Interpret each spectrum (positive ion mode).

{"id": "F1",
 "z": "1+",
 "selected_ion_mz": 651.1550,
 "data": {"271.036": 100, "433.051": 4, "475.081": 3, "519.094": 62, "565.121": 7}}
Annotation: Ion formula C29H31O17+; adduct and structure open. A better scan would help confirm this. Much of the strong signal is not assigned to this ion. Eluted at 3293 s. Collision energy 35.

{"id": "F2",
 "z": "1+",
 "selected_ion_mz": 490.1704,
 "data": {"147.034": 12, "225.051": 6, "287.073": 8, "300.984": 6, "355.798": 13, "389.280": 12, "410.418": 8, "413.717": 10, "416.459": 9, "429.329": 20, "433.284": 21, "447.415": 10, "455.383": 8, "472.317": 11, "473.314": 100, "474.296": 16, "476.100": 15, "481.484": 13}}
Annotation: Best ion formula, uncertain: C24H28NO10+. A better scan would help confirm this. Much of the strong signal is not assigned to this ion. Eluted at 3298 s. Collision energy 35.

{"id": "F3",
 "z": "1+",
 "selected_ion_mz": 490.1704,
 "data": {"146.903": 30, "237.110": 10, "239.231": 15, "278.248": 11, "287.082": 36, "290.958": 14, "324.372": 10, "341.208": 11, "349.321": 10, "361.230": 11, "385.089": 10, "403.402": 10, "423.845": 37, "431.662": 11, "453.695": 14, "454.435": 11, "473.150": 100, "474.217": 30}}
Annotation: Best ion formula, uncertain: C24H28NO10+. A better scan would help confirm this. Much of the strong signal is not assigned to this ion. Eluted at 3302 s. Collision energy 35.

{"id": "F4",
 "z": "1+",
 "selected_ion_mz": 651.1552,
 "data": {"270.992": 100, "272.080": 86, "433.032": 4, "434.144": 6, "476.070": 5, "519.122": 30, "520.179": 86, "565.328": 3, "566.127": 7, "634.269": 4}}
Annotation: Ion formula C29H31O17+; adduct and structure open. A better scan would help confirm this. Much of the strong signal is not assigned to this ion. Eluted at 3303 s. Collision energy 35.

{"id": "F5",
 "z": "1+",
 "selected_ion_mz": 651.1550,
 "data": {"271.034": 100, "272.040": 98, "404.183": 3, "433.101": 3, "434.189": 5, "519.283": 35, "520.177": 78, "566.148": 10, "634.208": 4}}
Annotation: Ion formula C29H31O17+; adduct and structure open. A better scan would help confirm this. Much of the strong signal is not assigned to this ion. Eluted at 3305 s. Collision energy 35.

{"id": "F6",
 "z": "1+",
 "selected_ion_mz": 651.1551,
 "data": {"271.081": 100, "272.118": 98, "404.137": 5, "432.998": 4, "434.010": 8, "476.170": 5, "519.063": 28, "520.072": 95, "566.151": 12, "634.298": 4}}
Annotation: Ion formula C29H31O17+; adduct and structure open. A better scan would help confirm this. Eluted at 3307 s. Collision energy 35.

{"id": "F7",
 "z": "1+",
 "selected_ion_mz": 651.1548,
 "data": {"271.066": [100, "C8H15O10+"], "403.193": 3, "433.050": 6, "475.132": 3, "519.103": 59, "565.065": 5}}
Annotation: Ion formula C29H31O17+; adduct and structure open. A better scan would help confirm this. Eluted at 3324 s. Collision energy 35.

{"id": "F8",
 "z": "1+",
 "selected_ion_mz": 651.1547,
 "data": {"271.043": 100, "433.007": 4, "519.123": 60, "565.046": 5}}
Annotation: Ion formula C29H31O17+; adduct and structure open. A better scan would help confirm this. Eluted at 3326 s. Collision energy 35.

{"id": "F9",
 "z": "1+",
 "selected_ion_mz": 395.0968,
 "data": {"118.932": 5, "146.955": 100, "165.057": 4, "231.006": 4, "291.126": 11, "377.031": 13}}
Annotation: Ion formula C18H19O10+; adduct and structure open. A better scan would help confirm this. Much of the strong signal is not assigned to this ion. Eluted at 3334 s. Collision energy 35.

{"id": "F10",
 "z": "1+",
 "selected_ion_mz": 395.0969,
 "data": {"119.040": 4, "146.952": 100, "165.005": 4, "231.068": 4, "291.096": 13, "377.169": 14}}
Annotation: Ion formula C18H19O10+; adduct and structure open. A better scan would help confirm this. Much of the strong signal is not assigned to this ion. Eluted at 3336 s. Collision energy 35.

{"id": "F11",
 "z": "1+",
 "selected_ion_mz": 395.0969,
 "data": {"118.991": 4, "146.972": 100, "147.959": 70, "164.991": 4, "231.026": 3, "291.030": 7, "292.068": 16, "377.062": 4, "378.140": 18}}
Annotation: Ion formula C18H19O10+; adduct and structure open. A better scan would help confirm this. Much of the strong signal is not assigned to this ion. Eluted at 3342 s. Collision energy 35.

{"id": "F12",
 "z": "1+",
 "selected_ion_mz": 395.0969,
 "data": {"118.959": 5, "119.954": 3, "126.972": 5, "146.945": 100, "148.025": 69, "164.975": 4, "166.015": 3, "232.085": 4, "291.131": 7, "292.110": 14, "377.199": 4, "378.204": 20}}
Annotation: Ion formula C18H19O10+; adduct and structure open. A better scan would help confirm this. Much of the strong signal is not assigned to this ion. Eluted at 3344 s. Collision energy 35.

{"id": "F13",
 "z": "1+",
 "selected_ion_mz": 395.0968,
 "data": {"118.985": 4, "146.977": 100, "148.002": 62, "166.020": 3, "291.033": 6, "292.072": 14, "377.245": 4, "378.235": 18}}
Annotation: Ion formula C18H19O10+; adduct and structure open. A better scan would help confirm this. Much of the strong signal is not assigned to this ion. Eluted at 3346 s. Collision energy 35.

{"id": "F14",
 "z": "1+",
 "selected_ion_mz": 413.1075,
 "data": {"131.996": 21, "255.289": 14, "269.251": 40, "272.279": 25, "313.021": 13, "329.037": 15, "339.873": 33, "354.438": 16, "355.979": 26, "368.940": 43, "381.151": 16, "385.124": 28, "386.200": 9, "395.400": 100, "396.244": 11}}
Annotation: Best ion formula, uncertain: C18H21O11+. This ion alone may not settle the call. Much of the strong signal is not assigned to this ion. Eluted at 3346 s. Collision energy 35.

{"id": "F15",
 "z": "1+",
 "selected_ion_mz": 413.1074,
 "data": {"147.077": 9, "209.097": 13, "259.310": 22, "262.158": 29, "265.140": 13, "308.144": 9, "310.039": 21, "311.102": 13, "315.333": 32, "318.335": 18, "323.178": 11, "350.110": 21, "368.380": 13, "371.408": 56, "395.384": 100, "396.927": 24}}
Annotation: Best ion formula, uncertain: C18H21O11+. This ion alone may not settle the call. Much of the strong signal is not assigned to this ion. Eluted at 3350 s. Collision energy 35.

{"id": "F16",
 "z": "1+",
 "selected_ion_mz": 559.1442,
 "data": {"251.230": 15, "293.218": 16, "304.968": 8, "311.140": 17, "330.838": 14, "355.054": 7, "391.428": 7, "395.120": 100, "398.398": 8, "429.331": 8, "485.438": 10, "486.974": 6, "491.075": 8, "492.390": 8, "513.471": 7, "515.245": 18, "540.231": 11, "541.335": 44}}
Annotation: Best ion formula, uncertain: C27H27O13+. Much of the strong signal is not assigned to this ion. Eluted at 3356 s. Collision energy 35.

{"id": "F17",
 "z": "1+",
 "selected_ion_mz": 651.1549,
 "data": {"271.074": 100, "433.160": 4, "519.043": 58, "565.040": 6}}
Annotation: Ion formula C29H31O17+; adduct and structure open. A better scan would help confirm this. Eluted at 3365 s. Collision energy 35.

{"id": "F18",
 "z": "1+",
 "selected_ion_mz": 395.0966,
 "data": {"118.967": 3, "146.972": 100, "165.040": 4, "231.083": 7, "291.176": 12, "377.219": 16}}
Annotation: Ion formula C18H19O10+; adduct and structure open. A better scan would help confirm this. Much of the strong signal is not assigned to this ion. Eluted at 3372 s. Collision energy 35.

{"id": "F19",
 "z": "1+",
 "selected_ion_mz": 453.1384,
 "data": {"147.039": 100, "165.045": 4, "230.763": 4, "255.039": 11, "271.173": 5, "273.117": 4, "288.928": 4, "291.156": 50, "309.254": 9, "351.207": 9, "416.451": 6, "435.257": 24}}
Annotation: Ion formula C21H25O11+; adduct and structure open. A better scan would help confirm this. Much of the strong signal is not assigned to this ion. Eluted at 3374 s. Collision energy 35.

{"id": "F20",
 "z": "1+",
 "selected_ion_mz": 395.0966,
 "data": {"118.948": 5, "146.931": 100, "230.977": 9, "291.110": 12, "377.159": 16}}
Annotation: Ion formula C18H19O10+; adduct and structure open. A better scan would help confirm this. Much of the strong signal is not assigned to this ion. Eluted at 3375 s. Collision energy 35.

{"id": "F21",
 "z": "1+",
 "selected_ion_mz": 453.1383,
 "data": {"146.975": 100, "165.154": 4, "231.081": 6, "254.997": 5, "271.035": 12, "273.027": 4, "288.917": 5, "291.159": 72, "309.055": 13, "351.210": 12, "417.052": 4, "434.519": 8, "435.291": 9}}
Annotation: Ion formula C21H25O11+; adduct and structure open. A better scan would help confirm this. Much of the strong signal is not assigned to this ion. Eluted at 3376 s. Collision energy 35.

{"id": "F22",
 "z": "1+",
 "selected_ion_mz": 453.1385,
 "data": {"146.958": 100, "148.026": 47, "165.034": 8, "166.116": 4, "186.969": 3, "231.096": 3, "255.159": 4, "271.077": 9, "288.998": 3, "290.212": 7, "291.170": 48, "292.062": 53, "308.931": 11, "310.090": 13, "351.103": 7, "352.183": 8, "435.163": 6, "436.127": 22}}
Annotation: Ion formula C21H25O11+; adduct and structure open. A better scan would help confirm this. Much of the strong signal is not assigned to this ion. Eluted at 3379 s. Collision energy 35.

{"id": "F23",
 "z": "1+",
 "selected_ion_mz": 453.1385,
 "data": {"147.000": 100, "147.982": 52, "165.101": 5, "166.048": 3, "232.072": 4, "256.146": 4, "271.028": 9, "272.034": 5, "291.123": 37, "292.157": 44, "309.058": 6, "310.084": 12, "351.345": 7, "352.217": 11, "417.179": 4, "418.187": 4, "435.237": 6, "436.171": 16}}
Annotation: Best ion formula, uncertain: C21H25O11+. A better scan would help confirm this. Much of the strong signal is not assigned to this ion. Eluted at 3381 s. Collision energy 35.

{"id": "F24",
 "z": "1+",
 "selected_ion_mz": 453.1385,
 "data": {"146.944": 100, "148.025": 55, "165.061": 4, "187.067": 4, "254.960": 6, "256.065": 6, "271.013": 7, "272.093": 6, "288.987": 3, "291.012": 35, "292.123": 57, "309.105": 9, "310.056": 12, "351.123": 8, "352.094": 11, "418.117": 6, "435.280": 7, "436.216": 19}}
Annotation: Best ion formula, uncertain: C21H25O11+. A better scan would help confirm this. Much of the strong signal is not assigned to this ion. Eluted at 3382 s. Collision energy 35.

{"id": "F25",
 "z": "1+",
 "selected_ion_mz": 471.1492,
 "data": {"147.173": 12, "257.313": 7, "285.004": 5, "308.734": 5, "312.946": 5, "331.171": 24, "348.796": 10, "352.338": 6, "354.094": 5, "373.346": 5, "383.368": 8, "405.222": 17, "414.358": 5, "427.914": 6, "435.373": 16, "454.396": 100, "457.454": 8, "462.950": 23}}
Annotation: Best ion formula, uncertain: C21H27O12+. This ion alone may not settle the call. Much of the strong signal is not assigned to this ion. Eluted at 3383 s. Collision energy 35.

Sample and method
Listed for the study as a whole: Petroselinum crispum, blank sample
Instrument: LTQ-FT (Thermo Fisher Scientific)
Run details: cultivar: Paramount; treatment: greenhouse grown, 34S labeled; organism: Petroselinum crispum; tissue: shoot
Title: LC-MS analysis of parsley
